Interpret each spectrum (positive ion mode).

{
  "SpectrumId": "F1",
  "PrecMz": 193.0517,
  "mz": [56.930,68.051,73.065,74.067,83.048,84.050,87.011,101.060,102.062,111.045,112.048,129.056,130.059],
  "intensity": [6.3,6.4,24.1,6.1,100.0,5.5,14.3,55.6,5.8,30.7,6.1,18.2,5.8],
  "label": ["","","C4H9O+","","C5H7O+","","","C5H9O2+ (loss of C2H4O2S)","","C6H7O2+ (loss of CH6O2S)","","C6H9O3+ (loss of CH4OS)",""]
}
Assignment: Ion formula probably C7H13O4S+. Retention 1.3 min.

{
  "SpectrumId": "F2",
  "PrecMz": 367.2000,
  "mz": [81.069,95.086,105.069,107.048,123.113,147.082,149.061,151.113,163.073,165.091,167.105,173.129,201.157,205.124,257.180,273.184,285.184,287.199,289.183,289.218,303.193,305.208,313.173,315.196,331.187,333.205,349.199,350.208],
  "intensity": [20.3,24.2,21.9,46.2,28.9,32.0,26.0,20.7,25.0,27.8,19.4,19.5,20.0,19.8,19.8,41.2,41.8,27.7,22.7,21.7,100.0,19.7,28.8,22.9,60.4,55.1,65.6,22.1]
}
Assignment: Ion formula probably C22H27N2O3+. The call may need more than this one scan. Retention 11.0 min.

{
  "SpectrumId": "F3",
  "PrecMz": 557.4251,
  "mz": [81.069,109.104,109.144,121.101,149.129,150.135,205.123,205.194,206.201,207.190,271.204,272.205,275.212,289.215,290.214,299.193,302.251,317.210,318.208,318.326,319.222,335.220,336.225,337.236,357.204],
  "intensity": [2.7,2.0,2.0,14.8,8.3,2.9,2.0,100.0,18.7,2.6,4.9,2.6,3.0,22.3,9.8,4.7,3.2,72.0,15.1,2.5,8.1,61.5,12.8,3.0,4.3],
  "label": ["","","","C9H13+","","","","C15H25+","","","C19H27O+","","","C19H29O2+","","","","C20H29O3+","","","","C20H31O4+","","","C22H29O4+"]
}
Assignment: Ion formula probably C35H57O5+. Retention 24.2 min.

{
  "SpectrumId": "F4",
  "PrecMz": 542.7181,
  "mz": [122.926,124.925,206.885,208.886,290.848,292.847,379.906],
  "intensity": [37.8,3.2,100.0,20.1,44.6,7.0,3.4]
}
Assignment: Reads as inorganic or metal-containing ion. Retention 0.8 min.

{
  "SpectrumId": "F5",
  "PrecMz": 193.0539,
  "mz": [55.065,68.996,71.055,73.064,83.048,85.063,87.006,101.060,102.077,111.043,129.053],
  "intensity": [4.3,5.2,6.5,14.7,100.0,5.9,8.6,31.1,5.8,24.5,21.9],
  "label": ["","C3HO2+","","C4H9O+","C5H7O+","C5H9O+","","C5H9O2+ (loss of C2H4O2S)","","C6H7O2+ (loss of CH6O2S)","C6H9O3+ (loss of CH4OS)"]
}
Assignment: Ion formula probably C7H13O4S+. Retention 1.4 min.

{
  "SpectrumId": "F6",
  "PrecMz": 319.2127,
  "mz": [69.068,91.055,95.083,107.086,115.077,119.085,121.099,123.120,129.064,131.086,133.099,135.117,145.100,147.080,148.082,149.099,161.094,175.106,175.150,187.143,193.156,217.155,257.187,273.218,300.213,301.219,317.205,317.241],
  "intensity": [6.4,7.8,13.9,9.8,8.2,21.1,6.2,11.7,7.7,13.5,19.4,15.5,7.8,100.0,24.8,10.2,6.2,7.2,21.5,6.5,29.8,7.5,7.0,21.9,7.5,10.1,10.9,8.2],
  "label": ["C5H9+","C7H7+","","C8H11+","C6H11O2+","C9H11+","","","","C10H11+","C10H13+","C10H15+","C11H13+","C10H11O+","","","C11H13O+","","C13H19+","","","","","","","","",""]
}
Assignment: Ion formula probably C16H31O6+. The call may need more than this one scan. Retention 13.1 min.

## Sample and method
Sample origin: Eremophila macmillaniana
MS platform: micrOTOF-Q II
Study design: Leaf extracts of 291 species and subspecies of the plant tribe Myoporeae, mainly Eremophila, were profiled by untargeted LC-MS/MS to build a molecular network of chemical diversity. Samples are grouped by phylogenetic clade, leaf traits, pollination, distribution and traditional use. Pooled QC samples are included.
Phylogenetic clade: h11
Material: leaf extract
Setting: eremean
Study: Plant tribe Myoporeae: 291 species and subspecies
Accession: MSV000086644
